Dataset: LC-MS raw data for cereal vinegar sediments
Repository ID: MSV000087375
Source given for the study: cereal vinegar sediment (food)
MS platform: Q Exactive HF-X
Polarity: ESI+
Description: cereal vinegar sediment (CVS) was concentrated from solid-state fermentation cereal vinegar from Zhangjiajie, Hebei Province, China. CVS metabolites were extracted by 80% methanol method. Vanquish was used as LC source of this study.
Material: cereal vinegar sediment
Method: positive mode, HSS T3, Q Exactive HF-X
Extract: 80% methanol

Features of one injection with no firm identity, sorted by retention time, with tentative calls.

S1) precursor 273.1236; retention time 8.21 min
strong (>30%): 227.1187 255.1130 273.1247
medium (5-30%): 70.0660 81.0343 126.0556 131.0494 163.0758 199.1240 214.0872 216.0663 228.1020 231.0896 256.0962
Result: Precursor loses CH2O2 to 227.1187, C2H2O3 to 199.1240. Likely formula C15H16N2O3 ([M+H]+, ion C15H17N2O3+).

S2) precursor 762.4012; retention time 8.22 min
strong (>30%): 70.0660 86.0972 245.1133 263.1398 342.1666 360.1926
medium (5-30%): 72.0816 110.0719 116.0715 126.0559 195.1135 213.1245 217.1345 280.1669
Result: Low-mass fragments fit 86.0972 C5H12N+, 72.0816 C4H10N+, 70.0660 C4H8N+. No confident formula. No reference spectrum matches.

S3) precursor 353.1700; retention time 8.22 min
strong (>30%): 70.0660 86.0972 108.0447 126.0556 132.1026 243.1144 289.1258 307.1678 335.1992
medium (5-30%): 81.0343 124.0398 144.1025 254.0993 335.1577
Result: Best ion formula, uncertain: C17H25N2O6+. This ion alone may not settle the call.

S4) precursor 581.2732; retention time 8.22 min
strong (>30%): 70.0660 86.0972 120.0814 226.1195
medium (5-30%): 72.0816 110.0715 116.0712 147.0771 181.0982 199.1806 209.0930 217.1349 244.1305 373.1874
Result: Low-mass fragments fit 120.0814 C8H10N+, 86.0972 C5H12N+, 70.0660 C4H8N+. No confident formula. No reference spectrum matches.

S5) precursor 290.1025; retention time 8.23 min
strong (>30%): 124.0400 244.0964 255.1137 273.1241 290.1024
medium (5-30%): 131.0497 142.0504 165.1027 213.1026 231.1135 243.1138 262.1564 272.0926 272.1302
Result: Likely metal adduct ion.

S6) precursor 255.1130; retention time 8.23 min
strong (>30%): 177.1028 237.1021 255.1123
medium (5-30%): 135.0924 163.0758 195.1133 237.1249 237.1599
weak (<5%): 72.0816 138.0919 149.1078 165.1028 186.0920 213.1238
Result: Low-mass fragments fit 149.1078 C9H13N2+, 135.0924 C8H11N2+, 72.0816 C4H10N+. No confident formula. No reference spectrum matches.

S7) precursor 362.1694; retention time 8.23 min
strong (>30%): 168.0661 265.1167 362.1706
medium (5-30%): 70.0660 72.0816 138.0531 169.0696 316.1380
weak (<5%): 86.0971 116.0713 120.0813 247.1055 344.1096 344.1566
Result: Low-mass fragments fit 168.0661 C8H10NO3+, 72.0816 C4H10N+, 70.0660 C4H8N+. No confident formula. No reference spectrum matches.

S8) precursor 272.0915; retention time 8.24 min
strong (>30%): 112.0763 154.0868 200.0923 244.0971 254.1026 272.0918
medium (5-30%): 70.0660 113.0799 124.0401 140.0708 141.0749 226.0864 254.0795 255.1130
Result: Precursor loses CO to 244.0971, CH2O2 to 226.0864. Best ion formula, uncertain: C15H14NO4+.

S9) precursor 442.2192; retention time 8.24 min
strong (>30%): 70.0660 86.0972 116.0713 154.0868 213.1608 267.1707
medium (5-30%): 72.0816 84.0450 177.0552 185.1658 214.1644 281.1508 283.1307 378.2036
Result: Best ion formula, uncertain: C20H32N3O8+. This ion alone may not settle the call.

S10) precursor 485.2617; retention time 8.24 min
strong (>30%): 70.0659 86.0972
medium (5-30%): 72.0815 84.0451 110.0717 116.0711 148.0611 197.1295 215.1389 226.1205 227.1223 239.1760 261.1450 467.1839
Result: Low-mass fragments fit 148.0611 C5H10NO4+, 86.0972 C5H12N+, 70.0659 C4H8N+. No confident formula. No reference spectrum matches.

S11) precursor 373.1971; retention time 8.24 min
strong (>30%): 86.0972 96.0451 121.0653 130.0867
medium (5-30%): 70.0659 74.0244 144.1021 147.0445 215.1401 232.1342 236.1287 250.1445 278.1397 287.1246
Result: Best ion formula, uncertain: C17H29N2O7+. This scan alone may not settle the call.

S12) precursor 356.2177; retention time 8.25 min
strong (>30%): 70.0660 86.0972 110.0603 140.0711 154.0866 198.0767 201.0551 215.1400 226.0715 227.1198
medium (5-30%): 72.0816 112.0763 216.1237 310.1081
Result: Likely formula C17H29N3O5 ([M+H]+, ion C17H30N3O5+).

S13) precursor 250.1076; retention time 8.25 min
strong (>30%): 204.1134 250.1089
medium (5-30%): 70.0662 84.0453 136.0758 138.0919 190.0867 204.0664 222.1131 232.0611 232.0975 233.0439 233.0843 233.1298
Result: Precursor loses H2O to 232.0975, CO to 222.1131, C2H6O to 204.0664, C2H4O2 to 190.0867. Best ion formula, uncertain: C13H16NO4+. This scan alone may not settle the call.

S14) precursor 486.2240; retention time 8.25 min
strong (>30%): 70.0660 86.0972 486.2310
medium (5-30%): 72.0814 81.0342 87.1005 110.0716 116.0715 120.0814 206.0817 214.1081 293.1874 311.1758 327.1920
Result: Low-mass fragments fit 116.0715 C5H10NO2+, 86.0972 C5H12N+, 70.0660 C4H8N+. Ranked ion formulas (unconfirmed): C25H32N3O7+, score 0.09. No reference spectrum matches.

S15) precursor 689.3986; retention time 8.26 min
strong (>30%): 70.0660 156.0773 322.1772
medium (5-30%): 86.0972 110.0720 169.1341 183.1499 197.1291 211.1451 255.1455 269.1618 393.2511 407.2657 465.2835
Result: Low-mass fragments fit 156.0773 C6H10N3O2+, 110.0720 C5H8N3+, 70.0660 C4H8N+. No confident formula. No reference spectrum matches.
